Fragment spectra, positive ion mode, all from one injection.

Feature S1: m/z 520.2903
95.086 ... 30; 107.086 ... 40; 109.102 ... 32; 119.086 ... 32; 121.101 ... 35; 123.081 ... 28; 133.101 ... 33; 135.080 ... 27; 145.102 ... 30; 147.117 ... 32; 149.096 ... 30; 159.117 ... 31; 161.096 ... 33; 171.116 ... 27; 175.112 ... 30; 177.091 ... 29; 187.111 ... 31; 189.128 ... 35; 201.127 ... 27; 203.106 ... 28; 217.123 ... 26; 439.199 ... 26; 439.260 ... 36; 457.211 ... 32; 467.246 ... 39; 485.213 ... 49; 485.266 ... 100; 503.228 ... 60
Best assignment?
Likely formula C28H38O8 ([M+NH4]+, ion C28H42NO8+). RT = 499 s.
Peaks: m/z 95.086 C7H11+; m/z 107.086 C8H11+; m/z 109.102 C8H13+; m/z 119.086 C9H11+; m/z 121.101 C9H13+; m/z 123.081 C8H11O+; m/z 133.101 C10H13+; m/z 135.080 C9H11O+; m/z 145.102 C11H13+; m/z 147.117 C11H15+; m/z 149.096 C10H13O+; m/z 159.117 C12H15+; m/z 161.096 C11H13O+; m/z 171.116 C13H15+; m/z 175.112 C12H15O+; m/z 177.091 C11H13O2+; m/z 187.111 C13H15O+; m/z 189.128 C13H17O+; m/z 201.127 C14H17O+; m/z 203.106 C13H15O2+; m/z 217.123 C14H17O2+

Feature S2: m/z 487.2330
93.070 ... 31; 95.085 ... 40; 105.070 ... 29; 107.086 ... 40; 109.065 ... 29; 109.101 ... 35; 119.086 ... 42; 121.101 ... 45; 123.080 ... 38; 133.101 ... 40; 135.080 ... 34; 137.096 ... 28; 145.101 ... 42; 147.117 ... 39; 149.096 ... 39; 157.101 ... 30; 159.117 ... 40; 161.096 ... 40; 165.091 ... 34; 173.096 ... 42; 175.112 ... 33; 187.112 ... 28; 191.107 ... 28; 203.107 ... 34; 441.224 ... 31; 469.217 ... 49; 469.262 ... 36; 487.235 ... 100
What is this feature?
The ion is C27H35O8+. This scan alone may not settle the call. RT = 500 s.
Peaks: m/z 93.070 C7H9+; m/z 95.085 C7H11+; m/z 105.070 C8H9+; m/z 107.086 C8H11+; m/z 109.065 C7H9O+; m/z 109.101 C8H13+; m/z 119.086 C9H11+; m/z 121.101 C9H13+; m/z 123.080 C8H11O+; m/z 133.101 C10H13+; m/z 135.080 C9H11O+; m/z 137.096 C9H13O+; m/z 145.101 C11H13+; m/z 147.117 C11H15+; m/z 149.096 C10H13O+; m/z 157.101 C12H13+; m/z 159.117 C12H15+; m/z 161.096 C11H13O+; m/z 165.091 C10H13O2+; m/z 173.096 C12H13O+; m/z 175.112 C12H15O+; m/z 187.112 C13H15O+; m/z 191.107 C12H15O2+; m/z 203.107 C13H15O2+; m/z 487.235 C27H35O8+ precursor

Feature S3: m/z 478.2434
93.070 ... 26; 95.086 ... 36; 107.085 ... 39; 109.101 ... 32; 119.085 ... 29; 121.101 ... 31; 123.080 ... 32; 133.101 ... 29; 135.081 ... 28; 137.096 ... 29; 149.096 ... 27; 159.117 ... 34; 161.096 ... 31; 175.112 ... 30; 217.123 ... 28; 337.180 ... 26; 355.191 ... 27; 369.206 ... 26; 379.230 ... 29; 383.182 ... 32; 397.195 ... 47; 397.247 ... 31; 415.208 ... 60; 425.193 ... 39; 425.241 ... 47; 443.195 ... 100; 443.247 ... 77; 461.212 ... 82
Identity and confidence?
The ion is C25H36NO8+. RT = 500 s.
Peaks: m/z 93.070 C7H9+; m/z 95.086 C7H11+; m/z 107.085 C8H11+; m/z 109.101 C8H13+; m/z 119.085 C9H11+; m/z 121.101 C9H13+; m/z 123.080 C8H11O+; m/z 133.101 C10H13+; m/z 135.081 C9H11O+; m/z 137.096 C9H13O+; m/z 149.096 C10H13O+; m/z 159.117 C12H15+; m/z 161.096 C11H13O+; m/z 175.112 C12H15O+; m/z 217.123 C14H17O2+; m/z 337.180 C22H25O3+; m/z 355.191 C22H27O4+; m/z 369.206 C23H29O4+; m/z 425.241 C22H35NO7+•

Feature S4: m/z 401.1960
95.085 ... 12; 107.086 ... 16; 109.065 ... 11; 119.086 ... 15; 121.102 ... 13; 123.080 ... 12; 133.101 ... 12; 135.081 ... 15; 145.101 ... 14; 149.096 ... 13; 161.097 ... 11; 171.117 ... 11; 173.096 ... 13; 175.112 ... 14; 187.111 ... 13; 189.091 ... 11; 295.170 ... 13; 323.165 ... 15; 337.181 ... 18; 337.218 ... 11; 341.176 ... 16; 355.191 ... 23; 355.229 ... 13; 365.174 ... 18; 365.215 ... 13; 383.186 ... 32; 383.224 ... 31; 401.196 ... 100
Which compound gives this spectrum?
[M+H]+ of C23H28O6; a weak lead is CC12CCC(=O)C=C1CC(C(=O)O)C1C3CCC4(CCC(=O)O4)C3(C)CC3OC312 or something close to it. RT = 500 s.
Candidates for C23H28O6 [M+H]+, with the chance of each: CC12CCC(=O)C=C1CC(C(=O)O)C1C3CCC4(CCC(=O)O4)C3(C)CC3OC312: 0.16; CC12CC3OC34C(C3CC5(CC(=O)CCC54C)OC3=O)C1CCC21CCC(=O)O1: 0.06; CC12CCC(=O)C=C1CC(C(=O)O)C1C2C(=O)CC2(C)C1CCC21CCC(=O)O1: 0.05; CC12CCC(=O)C=C1C(O)C1C(=O)OC23CCC2(C)C(CCC24CCC(=O)O4)C13: 0.04; not listed: 0.69
Peaks: m/z 95.085 C7H11+; m/z 107.086 C8H11+; m/z 109.065 C7H9O+; m/z 119.086 C9H11+; m/z 121.102 C9H13+; m/z 123.080 C8H11O+; m/z 133.101 C10H13+; m/z 135.081 C9H11O+; m/z 145.101 C11H13+; m/z 149.096 C10H13O+; m/z 161.097 C11H13O+; m/z 171.117 C13H15+; m/z 173.096 C12H13O+; m/z 175.112 C12H15O+; m/z 187.111 C13H15O+; m/z 189.091 C12H13O2+; m/z 295.170 C20H23O2+; m/z 323.165 C21H23O3+ (C2H6O3 lost); m/z 337.181 C22H25O3+ (CH2O2 + H2O lost); m/z 341.176 C21H25O4+ (C2H4O2 lost); m/z 355.191 C22H27O4+ (CH2O2 lost); m/z 365.174 C23H25O4+ (2 H2O lost); m/z 383.186 C23H27O5+ (H2O lost); m/z 401.196 C23H29O6+ precursor

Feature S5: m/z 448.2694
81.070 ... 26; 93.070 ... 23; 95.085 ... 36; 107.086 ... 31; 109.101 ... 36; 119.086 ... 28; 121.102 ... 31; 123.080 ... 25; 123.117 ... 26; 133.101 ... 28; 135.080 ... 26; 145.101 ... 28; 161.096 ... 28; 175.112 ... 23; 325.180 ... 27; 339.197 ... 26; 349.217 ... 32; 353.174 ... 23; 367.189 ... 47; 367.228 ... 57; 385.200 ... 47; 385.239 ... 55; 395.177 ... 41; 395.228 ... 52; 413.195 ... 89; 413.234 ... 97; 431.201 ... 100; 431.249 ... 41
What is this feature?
Small ions: 145.101 C11H13+, 135.080 C9H11O+, 133.101 C10H13+, 123.117 C9H15+, 123.080 C8H11O+, 121.102 C9H13+, 119.086 C9H11+, 109.101 C8H13+, 107.086 C8H11+, 95.085 C7H11+, 93.070 C7H9+, 81.070 C6H9+. No confident formula. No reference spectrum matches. RT = 504 s

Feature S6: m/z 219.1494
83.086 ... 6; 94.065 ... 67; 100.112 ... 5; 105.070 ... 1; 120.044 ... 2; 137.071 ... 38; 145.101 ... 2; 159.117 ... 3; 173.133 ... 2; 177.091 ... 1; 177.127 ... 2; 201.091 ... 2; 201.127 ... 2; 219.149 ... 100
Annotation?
Likely 1-cyclohexyl-3-phenylurea, O=C(Nc1ccccc1)NC1CCCCC1 (C13H18N2O, [M+H]+). Likely class: Benzene and substituted derivatives. RT = 505 s.
Candidates for C13H18N2O [M+H]+, with the chance of each: 1-cyclohexyl-3-phenylurea, O=C(Nc1ccccc1)NC1CCCCC1: 0.77; not listed: 0.23
Peaks: m/z 83.086 C6H11+; m/z 94.065 C6H8N+; m/z 100.112 C6H14N+; m/z 137.071 C7H9N2O+ (C6H10 lost); m/z 159.117 C12H15+ (CH4N2O lost); m/z 219.149 C13H19N2O+ precursor

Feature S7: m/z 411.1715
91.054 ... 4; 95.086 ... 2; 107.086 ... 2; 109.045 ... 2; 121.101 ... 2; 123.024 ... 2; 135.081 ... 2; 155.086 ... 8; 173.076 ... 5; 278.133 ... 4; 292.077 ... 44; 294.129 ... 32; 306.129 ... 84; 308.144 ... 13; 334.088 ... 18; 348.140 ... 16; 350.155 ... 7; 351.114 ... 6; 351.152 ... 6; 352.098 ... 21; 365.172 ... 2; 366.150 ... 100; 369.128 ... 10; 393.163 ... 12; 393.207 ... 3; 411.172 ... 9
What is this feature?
Neutral losses: CH3NO to 366.150, C3H9N to 352.098. Candidate ion formulas, none certain: C20H25F2N2O5+ (87% of fragment height). If right, neutral C20H24F2N2O5, [M+H]+. Under C20H25F2N2O5+: peaks explained: 393.163 C20H23F2N2O4+, 366.150 C19H22F2NO4+, 352.098 C17H16F2NO5+, 351.152 C18H21F2N2O3+, 351.114 C17H17F2N2O4+, 350.155 C19H22F2NO3+, 348.140 C19H20F2NO3+, 334.088 C17H14F2NO4+, 306.129 C17H18F2NO2+, 292.077 C15H12F2NO3+, 155.086 C12H11+. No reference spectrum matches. RT = 508 s

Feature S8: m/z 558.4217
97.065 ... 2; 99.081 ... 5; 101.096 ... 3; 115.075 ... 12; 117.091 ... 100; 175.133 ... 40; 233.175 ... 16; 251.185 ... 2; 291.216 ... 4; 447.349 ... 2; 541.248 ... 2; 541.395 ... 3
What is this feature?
[M+NH4]+ of C27H56O10; best candidate, uncertain: PPG (9), CC(O)COC(C)COC(C)COC(C)COC(C)COC(C)COC(C)COC(C)COC(C)CO. RT = 508 s.
Candidates for C27H56O10 [M+NH4]+, with the chance of each: PPG (9), CC(O)COC(C)COC(C)COC(C)COC(C)COC(C)COC(C)COC(C)COC(C)CO: 0.67; not listed: 0.33
Peaks: m/z 99.081 C6H11O+; m/z 115.075 C6H11O2+; m/z 117.091 C6H13O2+; m/z 175.133 C9H19O3+; m/z 233.175 C12H25O4+; m/z 291.216 C15H31O5+

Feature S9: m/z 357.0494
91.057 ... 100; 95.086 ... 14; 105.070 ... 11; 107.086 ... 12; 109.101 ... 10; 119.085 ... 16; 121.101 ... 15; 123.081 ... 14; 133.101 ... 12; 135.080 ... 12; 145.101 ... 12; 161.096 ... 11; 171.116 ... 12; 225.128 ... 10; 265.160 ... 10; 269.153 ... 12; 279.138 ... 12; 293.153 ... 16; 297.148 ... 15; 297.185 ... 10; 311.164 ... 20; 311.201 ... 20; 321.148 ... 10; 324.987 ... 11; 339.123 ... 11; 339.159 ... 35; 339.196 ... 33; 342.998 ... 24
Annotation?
Small ions: 145.101 C11H13+, 135.080 C9H11O+, 133.101 C10H13+, 123.081 C8H11O+, 121.101 C9H13+, 119.085 C9H11+, 109.101 C8H13+, 107.086 C8H11+, 105.070 C8H9+, 95.086 C7H11+. No confident formula. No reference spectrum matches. RT = 512 s

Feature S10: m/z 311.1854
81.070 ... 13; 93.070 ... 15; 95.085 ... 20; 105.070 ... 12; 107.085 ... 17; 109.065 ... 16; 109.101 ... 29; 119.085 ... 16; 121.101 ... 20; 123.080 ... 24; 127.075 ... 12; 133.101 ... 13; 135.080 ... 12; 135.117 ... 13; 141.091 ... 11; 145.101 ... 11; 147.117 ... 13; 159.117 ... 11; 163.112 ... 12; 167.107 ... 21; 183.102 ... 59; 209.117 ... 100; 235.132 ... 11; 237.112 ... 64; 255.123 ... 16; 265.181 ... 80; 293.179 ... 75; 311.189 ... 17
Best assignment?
Likely formula C17H26O5 ([M+H]+, ion C17H27O5+). RT = 512 s.
Peaks: m/z 81.070 C6H9+; m/z 93.070 C7H9+; m/z 95.085 C7H11+; m/z 105.070 C8H9+; m/z 107.085 C8H11+; m/z 109.065 C7H9O+; m/z 109.101 C8H13+; m/z 119.085 C9H11+; m/z 121.101 C9H13+; m/z 123.080 C8H11O+; m/z 127.075 C7H11O2+; m/z 133.101 C10H13+; m/z 135.080 C9H11O+; m/z 135.117 C10H15+; m/z 141.091 C8H13O2+; m/z 145.101 C11H13+; m/z 147.117 C11H15+; m/z 159.117 C12H15+; m/z 163.112 C11H15O+; m/z 167.107 C10H15O2+; m/z 183.102 C10H15O3+; m/z 209.117 C12H17O3+; m/z 235.132 C14H19O3+ (C3H8O2 lost); m/z 237.112 C13H17O4+ (C4H10O lost); m/z 255.123 C13H19O5+ (C4H8 lost)

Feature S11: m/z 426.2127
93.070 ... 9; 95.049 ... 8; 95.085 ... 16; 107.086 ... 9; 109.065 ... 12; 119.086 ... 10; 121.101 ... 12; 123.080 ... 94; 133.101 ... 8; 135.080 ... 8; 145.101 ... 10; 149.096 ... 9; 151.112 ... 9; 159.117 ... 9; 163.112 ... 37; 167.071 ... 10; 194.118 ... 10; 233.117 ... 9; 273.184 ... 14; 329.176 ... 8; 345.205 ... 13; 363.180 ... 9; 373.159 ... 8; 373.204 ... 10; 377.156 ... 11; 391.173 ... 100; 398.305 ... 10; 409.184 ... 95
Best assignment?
Best ion formula, uncertain: C21H32NO8+. RT = 515 s.
Peaks: m/z 93.070 C7H9+; m/z 95.049 C6H7O+; m/z 95.085 C7H11+; m/z 107.086 C8H11+; m/z 109.065 C7H9O+; m/z 119.086 C9H11+; m/z 121.101 C9H13+; m/z 123.080 C8H11O+; m/z 133.101 C10H13+; m/z 135.080 C9H11O+; m/z 145.101 C11H13+; m/z 149.096 C10H13O+; m/z 151.112 C10H15O+; m/z 159.117 C12H15+; m/z 163.112 C11H15O+; m/z 167.071 C9H11O3+; m/z 194.118 C11H16NO2+; m/z 233.117 C14H17O3+; m/z 273.184 C18H25O2+; m/z 363.180 C20H27O6+ (CH5NO2 lost); m/z 409.184 C21H29O8+ (NH3 lost)

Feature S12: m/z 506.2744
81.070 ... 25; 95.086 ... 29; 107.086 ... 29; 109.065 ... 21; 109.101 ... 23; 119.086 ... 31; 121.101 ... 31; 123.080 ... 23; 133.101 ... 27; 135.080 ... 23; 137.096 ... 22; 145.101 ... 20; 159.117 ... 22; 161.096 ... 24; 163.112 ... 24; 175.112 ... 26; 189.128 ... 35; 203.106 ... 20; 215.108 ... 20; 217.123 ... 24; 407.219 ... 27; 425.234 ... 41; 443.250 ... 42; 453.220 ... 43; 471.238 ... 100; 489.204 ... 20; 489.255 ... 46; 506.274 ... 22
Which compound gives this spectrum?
Best ion formula, uncertain: C27H40NO8+. RT = 517 s.
Peaks: m/z 81.070 C6H9+; m/z 95.086 C7H11+; m/z 107.086 C8H11+; m/z 109.065 C7H9O+; m/z 109.101 C8H13+; m/z 119.086 C9H11+; m/z 121.101 C9H13+; m/z 123.080 C8H11O+; m/z 133.101 C10H13+; m/z 135.080 C9H11O+; m/z 137.096 C9H13O+; m/z 145.101 C11H13+; m/z 159.117 C12H15+; m/z 161.096 C11H13O+; m/z 163.112 C11H15O+; m/z 175.112 C12H15O+; m/z 189.128 C13H17O+; m/z 203.106 C13H15O2+; m/z 215.108 C14H15O2+; m/z 217.123 C14H17O2+; m/z 443.250 C22H37NO8+•; m/z 471.238 C27H35O7+ (H2O + NH3 lost); m/z 506.274 C27H40NO8+ precursor

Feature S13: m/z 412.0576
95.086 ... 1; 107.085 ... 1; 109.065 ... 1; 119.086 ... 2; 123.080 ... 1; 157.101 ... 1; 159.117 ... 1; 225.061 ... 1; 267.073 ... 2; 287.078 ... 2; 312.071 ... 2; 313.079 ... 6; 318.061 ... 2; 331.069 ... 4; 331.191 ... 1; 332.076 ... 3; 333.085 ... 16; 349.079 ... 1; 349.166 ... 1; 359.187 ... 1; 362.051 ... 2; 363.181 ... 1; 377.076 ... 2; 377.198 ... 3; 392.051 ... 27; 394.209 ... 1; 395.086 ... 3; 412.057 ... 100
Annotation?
[M+H]+ of C17H12F3N3O4S; a weak lead is Carboxylic acid celecoxib, NS(=O)(=O)c1ccc(-n2nc(C(F)(F)F)cc2-c2ccc(C(=O)O)cc2)cc1 or something close to it. RT = 519 s.
Candidates for C17H12F3N3O4S [M+H]+, with the chance of each: Carboxylic acid celecoxib, NS(=O)(=O)c1ccc(-n2nc(C(F)(F)F)cc2-c2ccc(C(=O)O)cc2)cc1: 0.42; not listed: 0.58
Peaks: m/z 95.086 C7H11+; m/z 107.085 C8H11+; m/z 109.065 C7H9O+; m/z 119.086 C9H11+; m/z 123.080 C8H11O+; m/z 157.101 C12H13+; m/z 267.073 C16H9F2N2+; m/z 287.078 C16H10F3N2+; m/z 331.069 C17H10F3N2O2+ (H3NO2S lost); m/z 332.076 C17H11F3N2O2+•; m/z 333.085 C17H12F3N2O2+ (HNO2S lost); m/z 349.079 C17H12F3N2O3+ (HNOS lost); m/z 392.051 C17H12F2N3O4S+ (HF lost); m/z 412.057 C17H13F3N3O4S+ precursor

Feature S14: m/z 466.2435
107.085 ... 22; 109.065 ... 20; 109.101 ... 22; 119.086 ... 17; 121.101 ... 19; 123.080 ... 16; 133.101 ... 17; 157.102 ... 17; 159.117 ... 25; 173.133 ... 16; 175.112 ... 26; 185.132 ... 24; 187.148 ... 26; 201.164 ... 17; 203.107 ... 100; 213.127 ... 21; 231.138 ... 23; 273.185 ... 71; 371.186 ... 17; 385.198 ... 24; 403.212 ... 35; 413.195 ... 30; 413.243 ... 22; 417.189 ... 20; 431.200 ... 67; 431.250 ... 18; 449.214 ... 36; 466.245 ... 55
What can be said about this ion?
Best ion formula, uncertain: C24H36NO8+. RT = 520 s.
Peaks: m/z 107.085 C8H11+; m/z 109.065 C7H9O+; m/z 109.101 C8H13+; m/z 119.086 C9H11+; m/z 121.101 C9H13+; m/z 123.080 C8H11O+; m/z 133.101 C10H13+; m/z 157.102 C12H13+; m/z 159.117 C12H15+; m/z 173.133 C13H17+; m/z 175.112 C12H15O+; m/z 185.132 C14H17+; m/z 187.148 C14H19+; m/z 201.164 C15H21+; m/z 203.107 C13H15O2+; m/z 213.127 C15H17O+; m/z 231.138 C15H19O2+; m/z 273.185 C18H25O2+; m/z 371.186 C22H27O5+ (C2H9NO3 lost); m/z 403.212 C23H31O6+ (CH5NO2 lost); m/z 413.195 C24H29O6+ (2 H2O + NH3 lost); m/z 466.245 C24H36NO8+ precursor

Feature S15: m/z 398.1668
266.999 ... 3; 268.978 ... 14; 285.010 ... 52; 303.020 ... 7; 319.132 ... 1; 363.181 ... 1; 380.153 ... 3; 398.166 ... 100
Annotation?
Likely siloxane background ion. RT = 526 s

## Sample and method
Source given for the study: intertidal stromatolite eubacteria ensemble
Mass spectrometer: Q Exactive
Method: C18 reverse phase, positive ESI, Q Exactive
Setting: stromatolite barrage pool
Site: S1
Material: pool water (dissolved organic matter)
Title: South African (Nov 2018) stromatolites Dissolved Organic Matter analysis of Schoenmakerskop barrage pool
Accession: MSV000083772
